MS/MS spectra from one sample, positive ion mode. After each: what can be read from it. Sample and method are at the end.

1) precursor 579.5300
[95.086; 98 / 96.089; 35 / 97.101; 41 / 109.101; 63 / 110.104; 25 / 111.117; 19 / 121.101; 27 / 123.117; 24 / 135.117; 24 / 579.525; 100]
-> By mass alone: 135.117 C10H15+, 123.117 C9H15+, 121.101 C9H13+, 111.117 C8H15+, 109.101 C8H13+, 97.101 C7H13+, 95.086 C7H11+. No formula scored well. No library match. It comes off at 1625 s.

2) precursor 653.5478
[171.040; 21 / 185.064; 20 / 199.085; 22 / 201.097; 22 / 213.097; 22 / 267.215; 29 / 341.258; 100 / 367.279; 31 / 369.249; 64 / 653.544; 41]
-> Composition C43H73O4+; not identified further. A better scan would help confirm this. Some main peaks are unassigned, so the spectrum may be mixed. It comes off at 1627 s.

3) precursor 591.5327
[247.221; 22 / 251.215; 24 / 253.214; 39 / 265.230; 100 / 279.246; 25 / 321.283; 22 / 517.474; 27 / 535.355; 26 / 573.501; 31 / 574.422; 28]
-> Composition C38H71O4+; not identified further. A better scan would help confirm this. Some main peaks are unassigned, so the spectrum may be mixed. It comes off at 1630 s.

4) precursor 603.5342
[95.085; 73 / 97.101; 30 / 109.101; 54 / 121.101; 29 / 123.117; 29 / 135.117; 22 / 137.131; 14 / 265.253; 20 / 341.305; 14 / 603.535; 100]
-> Likely formula C39H72O5 ([M+H-H2O]+, ion C39H71O4+). Likely class: Glycerolipids. It comes off at 1632 s.
Assigned peaks: 603.535 C39H71O4+ precursor; 341.305 C21H41O3+; 265.253 C18H33O+; 137.131 C10H17+; 135.117 C10H15+; 123.117 C9H15+; 121.101 C9H13+; 109.101 C8H13+; 97.101 C7H13+; 95.085 C7H11+

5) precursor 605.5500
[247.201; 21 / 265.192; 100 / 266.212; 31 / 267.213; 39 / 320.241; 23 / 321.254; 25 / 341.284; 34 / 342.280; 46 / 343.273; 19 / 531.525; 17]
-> Composition C39H73O4+; not identified further. A better scan would help confirm this. It comes off at 1634 s.

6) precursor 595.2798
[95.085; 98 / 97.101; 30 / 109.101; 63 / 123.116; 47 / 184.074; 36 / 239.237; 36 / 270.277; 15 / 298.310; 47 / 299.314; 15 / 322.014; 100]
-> By mass alone: 123.116 C9H15+, 109.101 C8H13+, 97.101 C7H13+, 95.085 C7H11+. No formula scored well. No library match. It comes off at 1649 s.

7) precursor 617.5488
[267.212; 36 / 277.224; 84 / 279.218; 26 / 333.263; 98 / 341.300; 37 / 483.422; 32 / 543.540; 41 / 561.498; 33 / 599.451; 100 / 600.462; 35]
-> Composition C40H73O4+; not identified further. A better scan would help confirm this. Some main peaks are unassigned, so the spectrum may be mixed. It comes off at 1677 s.

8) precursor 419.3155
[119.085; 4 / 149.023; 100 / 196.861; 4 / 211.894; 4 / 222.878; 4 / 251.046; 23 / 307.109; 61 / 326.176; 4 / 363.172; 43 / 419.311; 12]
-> Likely formula C26H42O4 ([M+H]+, ion C26H43O4+). It comes off at 1687 s.

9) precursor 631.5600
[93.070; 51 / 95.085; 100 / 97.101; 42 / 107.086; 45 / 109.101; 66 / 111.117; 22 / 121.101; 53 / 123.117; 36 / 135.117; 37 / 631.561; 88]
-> By mass alone: 135.117 C10H15+, 123.117 C9H15+, 121.101 C9H13+, 111.117 C8H15+, 109.101 C8H13+, 107.086 C8H11+, 97.101 C7H13+, 95.085 C7H11+, 93.070 C7H9+. Tentative formulas, best first: C36H75N2O6+ (78% of fragment height). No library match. It comes off at 1700 s.

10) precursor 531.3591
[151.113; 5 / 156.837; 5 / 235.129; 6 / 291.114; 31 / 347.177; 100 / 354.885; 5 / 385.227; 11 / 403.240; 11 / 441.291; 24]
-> Likely formula C32H51O4P ([M+H]+, ion C32H52O4P+). Likely class: Benzene and substituted derivatives. It comes off at 1707 s.
Possible structures for C32H51O4P [M+H]+ (probability): CC(C)(C)c1ccc(OP(OCCCCO)Oc2ccc(C(C)(C)C)cc2C(C)(C)C)c(C(C)(C)C)c1 (in silico), p=15%; not listed, p=85%
Assigned peaks: 403.240 C24H36O3P+; 347.177 C20H28O3P+; 291.114 C16H20O3P+

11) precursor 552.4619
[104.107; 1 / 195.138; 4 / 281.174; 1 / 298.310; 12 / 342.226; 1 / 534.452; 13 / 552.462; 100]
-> Best ion formula, uncertain: C33H62NO5+. A better scan would help confirm this. It comes off at 1736 s.
Assigned peaks: 552.462 C33H62NO5+ precursor; 534.452 C33H60NO4+; 342.226 C18H32NO5+; 298.310 C19H40NO+; 281.174 C16H25O4+; 195.138 C12H19O2+; 104.107 C5H14NO+

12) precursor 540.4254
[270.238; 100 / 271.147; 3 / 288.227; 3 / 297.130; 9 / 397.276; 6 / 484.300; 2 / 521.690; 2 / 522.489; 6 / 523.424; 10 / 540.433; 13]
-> Best ion formula, uncertain: C31H58NO6+. A better scan would help confirm this. Some main peaks are unassigned, so the spectrum may be mixed. It comes off at 1738 s.

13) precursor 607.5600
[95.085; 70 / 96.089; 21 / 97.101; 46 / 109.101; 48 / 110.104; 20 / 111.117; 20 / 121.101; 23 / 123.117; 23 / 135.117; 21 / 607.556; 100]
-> By mass alone: 135.117 C10H15+, 123.117 C9H15+, 121.101 C9H13+, 111.117 C8H15+, 109.101 C8H13+, 97.101 C7H13+, 95.085 C7H11+. No formula scored well. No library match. It comes off at 1772 s.

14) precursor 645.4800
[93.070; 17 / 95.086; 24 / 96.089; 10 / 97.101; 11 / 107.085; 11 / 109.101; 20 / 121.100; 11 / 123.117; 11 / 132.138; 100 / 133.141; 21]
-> By mass alone: 132.138 C7H18NO+, 123.117 C9H15+, 121.100 C9H13+, 109.101 C8H13+, 107.085 C8H11+, 97.101 C7H13+, 95.086 C7H11+, 93.070 C7H9+. No formula scored well. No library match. It comes off at 1773 s.

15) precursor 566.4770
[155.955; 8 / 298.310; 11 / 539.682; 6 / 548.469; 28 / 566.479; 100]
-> Best ion formula, uncertain: C34H64NO5+. It comes off at 1789 s.
Assigned peaks: 566.479 C34H64NO5+ precursor; 548.469 C34H62NO4+; 298.310 C19H40NO+

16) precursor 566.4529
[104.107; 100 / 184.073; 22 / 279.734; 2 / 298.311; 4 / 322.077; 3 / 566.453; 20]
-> Likely the lipid LPC O-22:0 (C30H64NO6P, [M+H]+). It comes off at 1933 s.
Assigned peaks: 566.453 C30H65NO6P+ precursor; 298.311 C19H40NO+; 184.073 C5H15NO4P+; 104.107 C5H14NO+

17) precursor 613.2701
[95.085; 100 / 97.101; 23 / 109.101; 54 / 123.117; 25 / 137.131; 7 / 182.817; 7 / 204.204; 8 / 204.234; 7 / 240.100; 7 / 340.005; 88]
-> By mass alone: 123.117 C9H15+, 109.101 C8H13+, 97.101 C7H13+, 95.085 C7H11+. No formula scored well. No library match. It comes off at 1941 s.

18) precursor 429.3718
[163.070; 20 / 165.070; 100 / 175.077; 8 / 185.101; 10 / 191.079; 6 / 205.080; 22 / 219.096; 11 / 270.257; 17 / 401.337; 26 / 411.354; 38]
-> Best ion formula, uncertain: C29H49O2+. It comes off at 1951 s.

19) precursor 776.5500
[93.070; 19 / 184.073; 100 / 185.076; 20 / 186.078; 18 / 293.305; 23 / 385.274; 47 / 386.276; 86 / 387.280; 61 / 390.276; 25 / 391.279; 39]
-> By mass alone: 93.070 C7H9+. No formula scored well. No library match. It comes off at 2488 s.

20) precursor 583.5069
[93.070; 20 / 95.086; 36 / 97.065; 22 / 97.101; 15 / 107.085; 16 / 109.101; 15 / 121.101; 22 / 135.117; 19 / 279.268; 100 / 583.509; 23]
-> Best ion formula, uncertain: C39H67O3+. It comes off at 2558 s.
Assigned peaks: 583.509 C39H67O3+ precursor; 279.268 C19H35O+; 135.117 C10H15+; 121.101 C9H13+; 109.101 C8H13+; 107.085 C8H11+; 97.101 C7H13+; 97.065 C6H9O+; 95.086 C7H11+; 93.070 C7H9+

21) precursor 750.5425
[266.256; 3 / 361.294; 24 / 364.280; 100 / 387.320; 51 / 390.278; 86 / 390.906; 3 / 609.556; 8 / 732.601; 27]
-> Best ion formula, uncertain: C43H77NO7P+. It comes off at 2586 s.

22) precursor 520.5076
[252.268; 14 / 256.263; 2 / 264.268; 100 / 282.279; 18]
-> Tentatively the lipid Cer 34:1;O2 (C34H67NO3, [M+H-H2O]+). It comes off at 2632 s.
Assigned peaks: 282.279 C18H36NO+; 264.268 C18H34N+; 252.268 C17H34N+

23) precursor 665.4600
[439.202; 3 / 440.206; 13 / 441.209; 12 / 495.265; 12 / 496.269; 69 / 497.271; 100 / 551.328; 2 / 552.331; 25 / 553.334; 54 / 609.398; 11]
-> Best ion formula, uncertain: C42H64O4P+. The selected precursor is its M+2 isotope peak. It comes off at 2875 s.

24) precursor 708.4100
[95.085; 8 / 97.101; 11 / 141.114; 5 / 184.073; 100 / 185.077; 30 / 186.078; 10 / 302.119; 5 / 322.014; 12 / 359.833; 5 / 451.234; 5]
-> By mass alone: 97.101 C7H13+, 95.085 C7H11+. No formula scored well. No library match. It comes off at 2891 s.

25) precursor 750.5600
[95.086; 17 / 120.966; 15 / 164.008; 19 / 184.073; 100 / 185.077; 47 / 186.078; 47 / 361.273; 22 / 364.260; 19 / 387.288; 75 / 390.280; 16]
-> By mass alone: 95.086 C7H11+. No formula scored well. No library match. It comes off at 2902 s.

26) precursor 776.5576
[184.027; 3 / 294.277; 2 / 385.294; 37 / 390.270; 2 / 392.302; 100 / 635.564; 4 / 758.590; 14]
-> Best ion formula, uncertain: C45H79NO7P+. It comes off at 2903 s.

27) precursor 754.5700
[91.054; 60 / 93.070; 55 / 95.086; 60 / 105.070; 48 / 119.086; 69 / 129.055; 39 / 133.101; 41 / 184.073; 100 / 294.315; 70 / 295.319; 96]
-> Best ion formula, uncertain: C43H81NO7P+. A better scan would help confirm this. It comes off at 2914 s.
Assigned peaks: 294.315 C20H40N+; 184.073 C5H15NO4P+; 133.101 C10H13+; 129.055 C6H9O3+; 119.086 C9H11+; 105.070 C8H9+; 95.086 C7H11+; 93.070 C7H9+; 91.054 C7H7+

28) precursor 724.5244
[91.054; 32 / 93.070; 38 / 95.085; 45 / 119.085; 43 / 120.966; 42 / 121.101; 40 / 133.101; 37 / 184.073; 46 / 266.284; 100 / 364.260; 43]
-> Likely the lipid PE O-34:2 (C39H76NO7P, [M+Na]+). This ion alone may not settle the call. It comes off at 2934 s.
Assigned peaks: 266.284 C18H36N+; 133.101 C10H13+; 121.101 C9H13+; 119.085 C9H11+; 95.085 C7H11+; 93.070 C7H9+; 91.054 C7H7+

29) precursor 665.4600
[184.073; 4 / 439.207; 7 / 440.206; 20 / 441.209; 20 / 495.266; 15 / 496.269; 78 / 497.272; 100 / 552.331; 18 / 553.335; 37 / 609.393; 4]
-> Best ion formula, uncertain: C42H64O4P+. The selected precursor is its M+2 isotope peak. It comes off at 2946 s.

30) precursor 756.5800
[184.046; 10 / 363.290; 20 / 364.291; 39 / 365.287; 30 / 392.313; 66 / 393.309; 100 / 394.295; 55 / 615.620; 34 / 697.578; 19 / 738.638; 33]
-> Best ion formula, uncertain: C43H81NO7P+. The selected precursor is its M+2 isotope peak. It comes off at 3057 s.

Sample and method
Organism or sample type: Homo sapiens
MS platform: LTQ Orbitrap Velos
Preparation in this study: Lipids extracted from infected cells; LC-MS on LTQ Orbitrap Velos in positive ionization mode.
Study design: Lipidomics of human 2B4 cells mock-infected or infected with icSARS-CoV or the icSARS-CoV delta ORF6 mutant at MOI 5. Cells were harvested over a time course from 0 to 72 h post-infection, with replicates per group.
Treatment: icSARS-CoV delta ORF6 mutant infection
Method: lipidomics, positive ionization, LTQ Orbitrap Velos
Strain: 2B4
Time: 24 h post-infection
Dose: MOI 5
Material: cells
Data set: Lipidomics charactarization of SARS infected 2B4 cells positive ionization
